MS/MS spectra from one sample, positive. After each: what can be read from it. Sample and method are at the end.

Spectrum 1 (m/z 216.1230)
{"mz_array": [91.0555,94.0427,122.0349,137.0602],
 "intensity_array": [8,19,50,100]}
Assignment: The ion is C10H18NO4+. This scan alone may not settle the call.
Fragment ions: 137.0602 C8H9O2+

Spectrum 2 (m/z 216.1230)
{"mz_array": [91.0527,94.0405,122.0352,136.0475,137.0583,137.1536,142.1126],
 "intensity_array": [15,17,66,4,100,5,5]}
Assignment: The ion is C10H18NO4+. This scan alone may not settle the call.

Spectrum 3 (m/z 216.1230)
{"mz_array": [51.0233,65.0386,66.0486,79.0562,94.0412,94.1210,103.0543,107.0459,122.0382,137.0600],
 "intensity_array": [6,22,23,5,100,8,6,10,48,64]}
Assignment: The ion is C10H18NO4+. This scan alone may not settle the call.
Fragment ions: 51.0233 C4H3+; 65.0386 C5H5+; 94.0412 C6H6O+•; 103.0543 C8H7+; 137.0600 C8H9O2+

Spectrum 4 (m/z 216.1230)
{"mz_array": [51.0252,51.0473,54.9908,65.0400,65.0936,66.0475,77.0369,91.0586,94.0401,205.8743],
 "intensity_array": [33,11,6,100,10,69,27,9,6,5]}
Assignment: The ion is C10H18NO4+. This scan alone may not settle the call.

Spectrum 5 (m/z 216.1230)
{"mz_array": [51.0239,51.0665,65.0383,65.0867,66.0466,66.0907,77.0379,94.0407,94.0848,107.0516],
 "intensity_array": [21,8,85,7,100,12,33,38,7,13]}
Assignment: Tentative composition C10H18NO4+.
Fragment ions: 51.0239 C4H3+; 65.0383 C5H5+; 77.0379 C6H5+; 94.0407 C6H6O+•

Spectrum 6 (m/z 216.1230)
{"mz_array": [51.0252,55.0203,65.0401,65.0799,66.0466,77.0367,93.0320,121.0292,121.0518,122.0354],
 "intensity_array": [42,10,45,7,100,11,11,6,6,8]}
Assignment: Tentative composition C10H18NO4+.

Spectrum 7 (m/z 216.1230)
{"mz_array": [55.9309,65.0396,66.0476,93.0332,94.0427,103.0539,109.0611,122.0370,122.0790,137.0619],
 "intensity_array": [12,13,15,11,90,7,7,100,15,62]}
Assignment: The ion is C10H18NO4+. This scan alone may not settle the call.

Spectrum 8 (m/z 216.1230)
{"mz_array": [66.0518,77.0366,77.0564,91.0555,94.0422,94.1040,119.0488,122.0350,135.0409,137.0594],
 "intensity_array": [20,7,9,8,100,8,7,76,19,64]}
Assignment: The ion is C10H18NO4+. This scan alone may not settle the call.
Fragment ions: 94.0422 C6H6O+•; 119.0488 C8H7O+; 137.0594 C8H9O2+

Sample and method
Source: Ginkgo biloba
Instrument: 6520B Q-TOF LC/MS
Material: 3-(4'Hydrooxy-3'-methoxyphenyl)-1,3-diol
Run type: standard
Title: MS/MS spectra of 48 purified compounds from Ginkgo Biloba
Keywords: Purified compounds from Ginkgo Biloba
MassIVE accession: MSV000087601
